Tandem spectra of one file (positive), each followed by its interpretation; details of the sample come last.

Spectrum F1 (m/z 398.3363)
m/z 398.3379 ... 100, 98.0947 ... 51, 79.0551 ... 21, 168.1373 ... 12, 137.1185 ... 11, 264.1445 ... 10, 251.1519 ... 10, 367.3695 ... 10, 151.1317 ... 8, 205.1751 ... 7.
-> [M+H]+ of C27H43NO; best candidate, uncertain: Solanidine, CC1CCC2C(C)C3C(CC4C5CC=C6CC(O)CCC6(C)C5CCC43C)N2C1. Likely class: Steroids and steroid derivatives. A better scan would help confirm this. (p = 0.51). Retention 116 s.
Peak assignments: 79.0551 C6H7+; 98.0947 C6H12N+; 168.1373 C10H18NO+; 398.3379 precursor
Chance of each structure for C27H43NO [M+H]+: 0.51 Solanidine, CC1CCC2C(C)C3C(CC4C5CC=C6CC(O)CCC6(C)C5CCC43C)N2C1; 0.07 Veralinine, CC1CCC(C(C)C2(C)CCC3C2=CCC2C3CC=C3CC(O)CCC32C)NC1; 0.04 CC1CCC2C(C)C3C(CC4C5CCC6=CC(O)CCC6(C)C5CCC43C)N2C1; 0.38 something else

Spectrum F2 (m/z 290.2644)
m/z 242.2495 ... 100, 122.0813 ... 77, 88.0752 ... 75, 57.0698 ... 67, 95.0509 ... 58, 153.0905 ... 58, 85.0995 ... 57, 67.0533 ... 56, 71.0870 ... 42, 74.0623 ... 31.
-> Fragments with one fitting formula: 88.0752 C4H10NO+, 85.0995 C6H13+, 57.0698 C4H9+. No confident formula. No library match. Retention 120 s.

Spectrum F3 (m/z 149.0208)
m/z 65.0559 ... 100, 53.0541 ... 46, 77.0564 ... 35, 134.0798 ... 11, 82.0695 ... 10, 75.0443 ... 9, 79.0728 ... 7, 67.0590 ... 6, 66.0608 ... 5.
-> No confident formula. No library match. Retention 123 s.

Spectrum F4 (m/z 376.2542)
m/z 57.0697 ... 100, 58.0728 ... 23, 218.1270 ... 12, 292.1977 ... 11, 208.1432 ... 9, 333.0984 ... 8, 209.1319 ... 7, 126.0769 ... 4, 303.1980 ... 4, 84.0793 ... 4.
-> [M+H]+ of C21H33N3O3; best candidate, uncertain: CC(C)(C)C(=O)Nc1cc(NC(=O)C(C)(C)C)cc(NC(=O)C(C)(C)C)c1. A better scan would help confirm this. (p = 0.57). Retention 126 s.
Peak assignments: 57.0697 C4H9+; 84.0793 C5H10N+; 208.1432 C11H18N3O+; 218.1270 C12H16N3O+
Chance of each structure for C21H33N3O3 [M+H]+: 0.57 CC(C)(C)C(=O)Nc1cc(NC(=O)C(C)(C)C)cc(NC(=O)C(C)(C)C)c1; 0.43 something else

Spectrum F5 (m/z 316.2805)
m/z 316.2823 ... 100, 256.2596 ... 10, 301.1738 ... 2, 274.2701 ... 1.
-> Composition C18H38NO3+; not identified further. A better scan would help confirm this. Retention 127 s.

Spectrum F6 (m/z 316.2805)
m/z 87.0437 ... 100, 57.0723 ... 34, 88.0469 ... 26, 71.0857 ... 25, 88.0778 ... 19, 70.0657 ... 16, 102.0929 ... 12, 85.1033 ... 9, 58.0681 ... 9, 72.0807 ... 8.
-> Composition C18H38NO3+; not identified further. A better scan would help confirm this. (p = 0.94). Retention 128 s.
Peak assignments: 70.0657 C4H8N+; 71.0857 C5H11+; 72.0807 C4H10N+; 87.0437 C4H7O2+

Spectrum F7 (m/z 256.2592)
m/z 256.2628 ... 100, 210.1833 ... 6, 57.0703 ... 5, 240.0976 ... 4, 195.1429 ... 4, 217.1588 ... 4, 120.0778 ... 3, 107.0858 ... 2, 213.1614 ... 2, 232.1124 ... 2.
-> No confident formula. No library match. Retention 128 s.

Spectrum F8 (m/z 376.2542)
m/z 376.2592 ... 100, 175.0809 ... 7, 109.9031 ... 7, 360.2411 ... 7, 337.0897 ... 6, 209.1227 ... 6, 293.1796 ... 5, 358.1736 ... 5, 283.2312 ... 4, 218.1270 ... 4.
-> Best ion formula, uncertain: C21H34N3O3+. A better scan would help confirm this. Retention 128 s.

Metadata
Organism: Antarctic bacteria
Acquired on: Agilent QTOF
Preparation in this study: In situ ethyl acetate extraction of 7-day cultures at 15 °C, dried, resuspended in methanol; 1 µL on Zorbax C8 RRHD column, water/acetonitrile gradient, Agilent QTOF MS/MS at 20 eV.
Treatment: sodium nitroprusside (SNP)
Project: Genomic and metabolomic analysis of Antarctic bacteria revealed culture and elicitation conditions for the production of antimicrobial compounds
